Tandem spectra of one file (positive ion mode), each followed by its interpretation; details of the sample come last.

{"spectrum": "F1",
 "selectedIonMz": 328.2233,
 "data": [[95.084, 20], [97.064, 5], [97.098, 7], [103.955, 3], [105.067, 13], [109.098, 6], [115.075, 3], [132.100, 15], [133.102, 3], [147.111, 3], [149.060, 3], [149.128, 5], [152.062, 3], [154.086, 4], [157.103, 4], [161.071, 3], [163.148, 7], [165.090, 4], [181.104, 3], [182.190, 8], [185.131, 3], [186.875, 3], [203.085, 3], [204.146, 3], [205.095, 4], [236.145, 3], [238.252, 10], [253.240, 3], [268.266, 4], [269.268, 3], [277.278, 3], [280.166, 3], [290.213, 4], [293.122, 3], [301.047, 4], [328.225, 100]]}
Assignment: Likely formula C19H31NO2 ([M+Na]+, ion C19H31NNaO2+). Another ion of the same compound would help confirm this. (p = 0.89). Retention 9.5 min.
Annotated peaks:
95.084 C7H11+
97.064 C6H9O+
97.098 C7H13+
115.075 C6H11O2+
132.100 C6H14NO2+
149.060 C9H9O2+
154.086 C8H12NO2+
163.148 C12H19+
165.090 C10H13O2+
182.190 C12H24N+
185.131 C14H17+
328.225 C19H31NNaO2+ (precursor)

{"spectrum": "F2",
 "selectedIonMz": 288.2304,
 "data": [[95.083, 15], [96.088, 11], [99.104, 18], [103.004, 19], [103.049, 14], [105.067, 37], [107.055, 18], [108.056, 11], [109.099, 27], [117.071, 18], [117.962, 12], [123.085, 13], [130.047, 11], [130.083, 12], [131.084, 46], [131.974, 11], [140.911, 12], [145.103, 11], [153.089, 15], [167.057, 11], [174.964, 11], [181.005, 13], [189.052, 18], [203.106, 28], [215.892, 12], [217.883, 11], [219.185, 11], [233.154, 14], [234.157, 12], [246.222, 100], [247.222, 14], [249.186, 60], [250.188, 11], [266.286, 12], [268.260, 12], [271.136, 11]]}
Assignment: Ion formula probably C19H30NO+. Some main peaks are unassigned, so the spectrum may be mixed. Retention 9.5 min.

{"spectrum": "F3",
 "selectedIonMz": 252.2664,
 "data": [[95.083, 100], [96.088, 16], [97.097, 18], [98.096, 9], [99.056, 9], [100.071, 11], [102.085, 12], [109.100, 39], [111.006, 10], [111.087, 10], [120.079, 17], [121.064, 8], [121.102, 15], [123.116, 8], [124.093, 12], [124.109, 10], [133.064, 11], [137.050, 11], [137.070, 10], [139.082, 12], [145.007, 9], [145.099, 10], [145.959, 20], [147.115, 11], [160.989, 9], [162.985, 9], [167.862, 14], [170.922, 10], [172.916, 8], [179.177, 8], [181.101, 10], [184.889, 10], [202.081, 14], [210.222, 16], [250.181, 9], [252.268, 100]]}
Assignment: Ion formula probably C17H34N+. Retention 9.7 min.

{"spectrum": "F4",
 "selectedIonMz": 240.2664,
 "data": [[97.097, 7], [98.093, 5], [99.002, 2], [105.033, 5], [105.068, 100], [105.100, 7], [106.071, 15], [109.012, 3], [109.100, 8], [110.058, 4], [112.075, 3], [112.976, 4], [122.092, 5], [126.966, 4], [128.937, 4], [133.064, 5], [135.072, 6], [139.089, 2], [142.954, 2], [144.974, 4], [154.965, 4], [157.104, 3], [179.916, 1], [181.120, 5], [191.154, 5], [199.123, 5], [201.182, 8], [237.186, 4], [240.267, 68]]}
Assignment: Ion formula probably C16H34N+. This scan alone may not settle the call. Some main peaks are unassigned, so the spectrum may be mixed. Retention 9.8 min.

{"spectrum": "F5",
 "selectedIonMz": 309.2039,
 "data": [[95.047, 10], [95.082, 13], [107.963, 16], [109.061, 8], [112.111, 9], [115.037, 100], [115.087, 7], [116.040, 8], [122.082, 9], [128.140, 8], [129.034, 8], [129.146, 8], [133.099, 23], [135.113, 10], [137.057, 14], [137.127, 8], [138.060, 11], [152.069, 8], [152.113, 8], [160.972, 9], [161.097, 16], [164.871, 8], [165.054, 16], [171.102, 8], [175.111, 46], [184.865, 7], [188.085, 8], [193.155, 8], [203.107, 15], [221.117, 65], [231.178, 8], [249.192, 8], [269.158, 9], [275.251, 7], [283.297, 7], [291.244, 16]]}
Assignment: Ion formula probably C18H29O4+. (p = 0.73). Retention 10.0 min.
Annotated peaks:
95.047 C6H7O+
115.037 C5H7O3+
129.034 C9H5O+
133.099 C10H13+
137.057 C8H9O2+
165.054 C9H9O3+
175.111 C12H15O+
193.155 C13H21O+
221.117 C13H17O3+
Possible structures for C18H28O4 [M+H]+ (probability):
0.30 5-O-Methylembelin, CCCCCCCCCCCC1=C(O)C(=O)C=C(OC)C1=O
0.03 2,5-dihexyl-3,6-dihydroxycyclohexa-2,5-diene-1,4-dione, CCCCCCC1=C(O)C(=O)C(CCCCCC)=C(O)C1=O
0.67 something else

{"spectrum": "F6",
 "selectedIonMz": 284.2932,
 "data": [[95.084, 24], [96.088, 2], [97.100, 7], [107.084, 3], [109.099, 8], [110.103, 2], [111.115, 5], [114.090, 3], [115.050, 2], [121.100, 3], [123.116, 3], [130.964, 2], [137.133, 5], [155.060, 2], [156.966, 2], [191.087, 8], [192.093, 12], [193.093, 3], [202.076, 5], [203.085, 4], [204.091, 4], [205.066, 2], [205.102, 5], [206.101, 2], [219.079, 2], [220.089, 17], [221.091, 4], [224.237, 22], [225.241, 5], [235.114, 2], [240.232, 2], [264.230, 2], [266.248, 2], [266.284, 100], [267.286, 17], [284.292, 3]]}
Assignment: Likely formula C18H37NO ([M+H]+, ion C18H38NO+). (p = 0.73). Retention 10.0 min.
Annotated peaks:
95.084 C7H11+
97.100 C7H13+
109.099 C8H13+
111.115 C8H15+
137.133 C10H17+
224.237 C15H30N+
266.284 C18H36N+
284.292 C18H38NO+ (precursor)

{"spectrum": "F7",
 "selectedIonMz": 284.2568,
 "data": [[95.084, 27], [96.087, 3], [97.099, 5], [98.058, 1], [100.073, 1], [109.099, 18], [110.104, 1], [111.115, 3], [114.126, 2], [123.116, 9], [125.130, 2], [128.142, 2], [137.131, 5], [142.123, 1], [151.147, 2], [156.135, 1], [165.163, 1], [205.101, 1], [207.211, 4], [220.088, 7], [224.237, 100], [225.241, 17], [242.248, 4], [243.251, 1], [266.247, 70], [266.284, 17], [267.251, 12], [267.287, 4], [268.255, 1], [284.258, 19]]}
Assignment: Ion formula probably C17H34NO2+. This scan alone may not settle the call. (p = 0.85). Retention 10.0 min.
Annotated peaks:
95.084 C7H11+
97.099 C7H13+
109.099 C8H13+
123.116 C9H15+
137.131 C10H17+
224.237 C15H30N+
242.248 C15H32NO+
266.247 C17H32NO+
284.258 C17H34NO2+ (precursor)

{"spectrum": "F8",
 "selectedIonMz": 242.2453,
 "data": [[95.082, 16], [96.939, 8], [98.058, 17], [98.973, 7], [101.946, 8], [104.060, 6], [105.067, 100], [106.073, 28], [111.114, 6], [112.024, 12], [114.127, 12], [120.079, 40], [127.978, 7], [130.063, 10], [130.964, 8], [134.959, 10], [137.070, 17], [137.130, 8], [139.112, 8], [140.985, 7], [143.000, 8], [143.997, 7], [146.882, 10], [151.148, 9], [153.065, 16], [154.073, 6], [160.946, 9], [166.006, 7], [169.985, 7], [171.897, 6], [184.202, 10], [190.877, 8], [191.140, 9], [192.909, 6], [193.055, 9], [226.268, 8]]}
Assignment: By mass alone: 114.127 C7H16N+, 111.114 C8H15+. Candidate ion formulas, none certain: C15H32NO+ (score 0.18, explains 35%). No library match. Retention 10.1 min.

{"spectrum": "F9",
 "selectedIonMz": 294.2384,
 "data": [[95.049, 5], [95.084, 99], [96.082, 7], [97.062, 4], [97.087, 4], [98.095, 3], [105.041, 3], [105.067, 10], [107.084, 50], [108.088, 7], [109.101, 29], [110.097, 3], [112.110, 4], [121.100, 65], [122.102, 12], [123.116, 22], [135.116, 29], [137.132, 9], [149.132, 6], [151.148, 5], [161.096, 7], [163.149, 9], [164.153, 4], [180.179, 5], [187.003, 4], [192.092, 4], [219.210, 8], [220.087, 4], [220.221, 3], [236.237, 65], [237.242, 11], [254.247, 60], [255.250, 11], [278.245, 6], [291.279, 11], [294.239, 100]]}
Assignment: Likely formula C18H31NO2 ([M+H]+, ion C18H32NO2+). (p = 0.70). Retention 10.2 min.
Annotated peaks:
95.049 C6H7O+
95.084 C7H11+
107.084 C8H11+
109.101 C8H13+
112.110 C7H14N+
121.100 C9H13+
123.116 C9H15+
135.116 C10H15+
137.132 C10H17+
149.132 C11H17+
151.148 C11H19+
161.096 C11H13O+
219.210 C16H27+
236.237 C16H30N+
294.239 C18H32NO2+ (precursor)

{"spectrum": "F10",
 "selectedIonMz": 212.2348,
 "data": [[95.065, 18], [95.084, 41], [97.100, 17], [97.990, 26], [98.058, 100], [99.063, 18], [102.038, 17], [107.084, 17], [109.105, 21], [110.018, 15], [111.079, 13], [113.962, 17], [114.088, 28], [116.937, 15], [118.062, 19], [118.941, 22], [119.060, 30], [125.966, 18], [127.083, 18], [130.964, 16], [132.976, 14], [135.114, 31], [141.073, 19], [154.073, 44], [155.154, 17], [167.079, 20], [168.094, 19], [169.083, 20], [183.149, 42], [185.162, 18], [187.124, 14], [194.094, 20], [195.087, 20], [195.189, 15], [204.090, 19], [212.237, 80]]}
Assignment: Ion formula probably C14H30N+. May be an in-source fragment. Some main peaks are unassigned, so the spectrum may be mixed. Retention 10.2 min.

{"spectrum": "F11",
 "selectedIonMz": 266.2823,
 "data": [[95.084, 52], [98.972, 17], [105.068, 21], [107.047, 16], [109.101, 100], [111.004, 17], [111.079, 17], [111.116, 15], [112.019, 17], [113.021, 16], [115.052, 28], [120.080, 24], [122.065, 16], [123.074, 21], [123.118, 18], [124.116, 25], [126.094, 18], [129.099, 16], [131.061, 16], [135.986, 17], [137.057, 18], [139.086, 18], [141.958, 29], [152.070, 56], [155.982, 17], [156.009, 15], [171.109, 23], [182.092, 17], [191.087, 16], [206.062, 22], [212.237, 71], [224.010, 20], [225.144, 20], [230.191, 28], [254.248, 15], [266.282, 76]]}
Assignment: Ion formula probably C18H36N+. Some main peaks are unassigned, so the spectrum may be mixed. Retention 10.2 min.

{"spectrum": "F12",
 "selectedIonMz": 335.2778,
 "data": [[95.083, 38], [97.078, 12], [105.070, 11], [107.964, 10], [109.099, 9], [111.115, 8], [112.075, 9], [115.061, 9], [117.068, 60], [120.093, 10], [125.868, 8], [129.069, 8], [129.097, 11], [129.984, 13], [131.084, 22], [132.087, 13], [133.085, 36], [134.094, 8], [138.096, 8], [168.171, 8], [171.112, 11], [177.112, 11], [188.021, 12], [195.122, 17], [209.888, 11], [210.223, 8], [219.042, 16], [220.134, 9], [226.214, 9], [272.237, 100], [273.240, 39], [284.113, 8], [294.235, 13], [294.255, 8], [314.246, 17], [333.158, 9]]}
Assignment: By mass alone: 129.069 C10H9+, 111.115 C8H15+. Candidate ion formulas, none certain: C19H35N4O+ (score 0.09, explains 59%). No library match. Retention 10.2 min.

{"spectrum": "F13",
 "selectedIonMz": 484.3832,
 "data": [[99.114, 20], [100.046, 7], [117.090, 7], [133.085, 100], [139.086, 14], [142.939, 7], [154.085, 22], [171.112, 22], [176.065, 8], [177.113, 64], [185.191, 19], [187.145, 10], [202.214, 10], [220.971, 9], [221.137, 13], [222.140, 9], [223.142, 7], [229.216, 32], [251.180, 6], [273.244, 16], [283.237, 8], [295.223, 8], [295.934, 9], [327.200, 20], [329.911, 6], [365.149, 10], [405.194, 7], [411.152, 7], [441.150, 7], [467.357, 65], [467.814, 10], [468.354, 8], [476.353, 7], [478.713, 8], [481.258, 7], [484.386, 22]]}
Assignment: Ion formula probably C24H54NO8+. (p = 0.58). Retention 10.3 min.
Annotated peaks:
99.114 C7H15+
117.090 C6H13O2+
133.085 C6H13O3+
154.085 C8H12NO2+
187.145 C14H19+
202.214 C12H28NO+
221.137 C10H21O5+
229.216 C14H29O2+
251.180 C19H23+
327.200 C14H31O8+
467.357 C24H51O8+
468.354 C23H50NO8+

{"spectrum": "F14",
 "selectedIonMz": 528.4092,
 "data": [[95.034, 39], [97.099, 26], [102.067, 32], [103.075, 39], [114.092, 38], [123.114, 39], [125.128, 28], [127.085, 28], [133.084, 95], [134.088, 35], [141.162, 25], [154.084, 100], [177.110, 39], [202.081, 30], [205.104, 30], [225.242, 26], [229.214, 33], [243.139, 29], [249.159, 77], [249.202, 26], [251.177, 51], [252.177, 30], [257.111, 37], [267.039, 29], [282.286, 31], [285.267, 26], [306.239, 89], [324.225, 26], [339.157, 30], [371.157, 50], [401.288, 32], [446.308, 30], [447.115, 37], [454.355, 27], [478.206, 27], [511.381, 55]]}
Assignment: Ion formula probably C26H58NO9+. (p = 0.58). Retention 10.3 min.
Annotated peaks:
95.034 C2H7O4+
97.099 C7H13+
103.075 C5H11O2+
133.084 C6H13O3+
141.162 C10H21+
154.084 C8H12NO2+
177.110 C8H17O4+
205.104 C9H17O5+
229.214 C14H29O2+
249.159 C19H21+
249.202 C13H29O4+
251.177 C19H23+
252.177 C11H26NO5+
511.381 C26H55O9+

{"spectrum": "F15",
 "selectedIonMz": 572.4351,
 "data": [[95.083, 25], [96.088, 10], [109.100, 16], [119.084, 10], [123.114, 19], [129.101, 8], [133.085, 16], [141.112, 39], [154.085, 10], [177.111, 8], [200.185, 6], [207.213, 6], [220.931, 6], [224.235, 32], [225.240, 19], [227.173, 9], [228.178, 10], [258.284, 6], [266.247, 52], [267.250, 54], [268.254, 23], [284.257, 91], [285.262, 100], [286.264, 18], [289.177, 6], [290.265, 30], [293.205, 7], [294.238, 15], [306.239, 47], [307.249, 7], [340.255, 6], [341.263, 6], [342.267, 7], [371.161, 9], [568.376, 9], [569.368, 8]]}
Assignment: Ion formula probably C28H62NO10+. This scan alone may not settle the call. (p = 0.81). Retention 10.3 min.
Annotated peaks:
95.083 C7H11+
109.100 C8H13+
119.084 C9H11+
123.114 C9H15+
133.085 C6H13O3+
154.085 C8H12NO2+
177.111 C8H17O4+
224.235 C15H30N+
266.247 C17H32NO+
284.257 C17H34NO2+
289.177 C18H25O3+
290.265 C16H36NO3+
293.205 C18H29O3+
294.238 C18H32NO2+
306.239 C19H32NO2+

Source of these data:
Organism or sample type: Xenorhabdus
MS platform: impact
Preparation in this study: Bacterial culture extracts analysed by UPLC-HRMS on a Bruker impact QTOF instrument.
Study: Xenorhabdus Photorhabdus GoetheUni
